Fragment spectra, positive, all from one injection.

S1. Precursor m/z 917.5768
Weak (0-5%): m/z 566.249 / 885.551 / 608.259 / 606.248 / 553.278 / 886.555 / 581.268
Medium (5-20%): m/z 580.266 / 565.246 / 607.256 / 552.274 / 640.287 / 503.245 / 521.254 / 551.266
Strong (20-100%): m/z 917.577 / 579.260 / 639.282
Tentatively C=Cc1c(C)c2cc3nc(c4c5nc(cc6[nH]c(cc1[nH]2)c(C)c6CC)C(C)=C5C(=O)OC4(OC)C(=O)OC)C(CCC(=O)OCC=C(C)CCCC(C)CCCC(C)CCCC(C)C)C3C or a related isomer (C56H76N4O7, [M+H]+). This scan alone may not settle the call. RT 21.7 min.
Candidates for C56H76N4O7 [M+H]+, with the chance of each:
C=Cc1c(C)c2cc3nc(c4c5nc(cc6[nH]c(cc1[nH]2)c(C)c6CC)C(C)=C5C(=O)OC4(OC)C(=O)OC)C(CCC(=O)OCC=C(C)CCCC(C)CCCC(C)CCCC(C)C)C3C, p=0.60
not listed, p=0.40
Peak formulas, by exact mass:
m/z 551.266 C33H35N4O4+
m/z 565.246 C33H33N4O5+
m/z 579.260 C34H35N4O5+
m/z 606.248 C37H36NO7+
m/z 607.256 C35H35N4O6+
m/z 639.282 C36H39N4O7+
m/z 885.551 C55H73N4O6+ loss of CH4O
m/z 917.577 C56H77N4O7+ precursor

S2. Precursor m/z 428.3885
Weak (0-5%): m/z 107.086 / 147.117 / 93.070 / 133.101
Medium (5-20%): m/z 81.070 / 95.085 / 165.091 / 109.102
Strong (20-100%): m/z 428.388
Ion formula C29H50NO+; adduct and structure open. This scan alone may not settle the call. RT 21.9 min.
Peak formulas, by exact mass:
m/z 81.070 C6H9+
m/z 93.070 C7H9+
m/z 95.085 C7H11+
m/z 107.086 C8H11+
m/z 109.102 C8H13+
m/z 133.101 C10H13+
m/z 147.117 C11H15+
m/z 428.388 C29H50NO+ precursor

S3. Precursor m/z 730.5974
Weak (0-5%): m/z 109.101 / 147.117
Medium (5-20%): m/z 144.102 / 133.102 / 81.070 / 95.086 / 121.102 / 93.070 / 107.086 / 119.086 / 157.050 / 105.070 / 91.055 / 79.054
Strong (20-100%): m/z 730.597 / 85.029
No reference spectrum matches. Ranked ion formulas (unconfirmed): C45H80NO6+ (100% of fragment height). Assuming C45H80NO6+: fragment formulas: 157.050 C7H9O4+, 147.117 C11H15+, 133.102 C10H13+, 121.102 C9H13+, 119.086 C9H11+, 109.101 C8H13+, 107.086 C8H11+, 105.070 C8H9+, 95.086 C7H11+, 93.070 C7H9+, 91.055 C7H7+, 85.029 C4H5O2+, 81.070 C6H9+, 79.054 C6H7+. RT 21.8 min.

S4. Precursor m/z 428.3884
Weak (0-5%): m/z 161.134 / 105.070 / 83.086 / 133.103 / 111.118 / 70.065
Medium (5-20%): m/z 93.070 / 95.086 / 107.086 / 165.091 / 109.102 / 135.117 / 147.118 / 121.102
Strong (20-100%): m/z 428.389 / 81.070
Ion formula C29H50NO+; adduct and structure open. This scan alone may not settle the call. RT 21.8 min.
Candidates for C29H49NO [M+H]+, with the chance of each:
CC(=O)NC1CCC2(C)C(=CCC3C2CCC2(C)C(C(C)CCCC(C)C)CCC32)C1, p=0.09
CCC1CCC2(C)C(CCC3C2CCC2(C)C3CC3OC4(CCC(C)CN4)C(C)C32)C1, p=0.08
CC1CCC2(C)CCC3(C)C(=CCC4C5(C)CCC(O)C(C)(N)C5CCC43C)C2C1C, p=0.04
CCC(CCC(C)C1CCC2C3CCC4=CC(=NO)CCC4(C)C3CCC12C)C(C)C, p=0.04
not listed, p=0.75
Peak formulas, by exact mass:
m/z 70.065 C4H8N+
m/z 81.070 C6H9+
m/z 83.086 C6H11+
m/z 93.070 C7H9+
m/z 95.086 C7H11+
m/z 105.070 C8H9+
m/z 107.086 C8H11+
m/z 109.102 C8H13+
m/z 111.118 C8H15+
m/z 121.102 C9H13+
m/z 135.117 C10H15+
m/z 147.118 C11H15+
m/z 428.389 C29H50NO+ precursor

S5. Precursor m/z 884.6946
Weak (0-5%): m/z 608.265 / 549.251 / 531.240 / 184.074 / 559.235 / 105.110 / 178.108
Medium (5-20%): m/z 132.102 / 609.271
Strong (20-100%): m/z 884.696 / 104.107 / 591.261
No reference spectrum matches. No formula scored well. Low-mass fragments fit 132.102 C6H14NO2+, 104.107 C5H14NO+. Possible markers: 104.107 (choline). RT 21.8 min.

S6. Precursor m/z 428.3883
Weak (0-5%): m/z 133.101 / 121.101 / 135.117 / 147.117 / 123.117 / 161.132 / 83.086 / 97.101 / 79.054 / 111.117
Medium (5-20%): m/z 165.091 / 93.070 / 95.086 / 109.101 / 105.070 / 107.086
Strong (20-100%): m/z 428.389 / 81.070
Ion formula C29H50NO+; adduct and structure open. This scan alone may not settle the call. RT 21.8 min.
Peak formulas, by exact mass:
m/z 79.054 C6H7+
m/z 81.070 C6H9+
m/z 83.086 C6H11+
m/z 93.070 C7H9+
m/z 95.086 C7H11+
m/z 97.101 C7H13+
m/z 105.070 C8H9+
m/z 107.086 C8H11+
m/z 109.101 C8H13+
m/z 111.117 C8H15+
m/z 121.101 C9H13+
m/z 123.117 C9H15+
m/z 133.101 C10H13+
m/z 135.117 C10H15+
m/z 147.117 C11H15+
m/z 161.132 C12H17+
m/z 428.389 C29H50NO+ precursor

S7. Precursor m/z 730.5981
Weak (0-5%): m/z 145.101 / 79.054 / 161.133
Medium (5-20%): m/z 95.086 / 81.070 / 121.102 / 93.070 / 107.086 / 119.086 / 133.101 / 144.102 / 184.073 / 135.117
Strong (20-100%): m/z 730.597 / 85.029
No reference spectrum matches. Ranked ion formulas (unconfirmed): C45H80NO6+ (100% of fragment height). Assuming C45H80NO6+: main product ions: 161.133 C12H17+, 145.101 C11H13+, 135.117 C10H15+, 133.101 C10H13+, 121.102 C9H13+, 119.086 C9H11+, 107.086 C8H11+, 95.086 C7H11+, 93.070 C7H9+, 85.029 C4H5O2+, 81.070 C6H9+, 79.054 C6H7+. RT 21.8 min.

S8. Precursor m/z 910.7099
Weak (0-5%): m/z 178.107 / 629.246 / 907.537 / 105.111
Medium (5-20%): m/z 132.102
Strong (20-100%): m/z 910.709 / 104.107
Ion formula probably C56H96NO8+. RT 21.7 min.
Peak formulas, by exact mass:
m/z 104.107 C5H14NO+
m/z 132.102 C6H14NO2+
m/z 178.107 C7H16NO4+
m/z 910.709 C56H96NO8+ precursor

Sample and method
Species: Orbicella faveolata
Instrument: impact II
Preparation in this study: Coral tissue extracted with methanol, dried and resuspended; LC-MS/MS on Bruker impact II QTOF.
Health: SCTLD present
Setting: Sand
Material: coral tissue extract
Treatment: amoxicillin
Time: Winter
Dataset: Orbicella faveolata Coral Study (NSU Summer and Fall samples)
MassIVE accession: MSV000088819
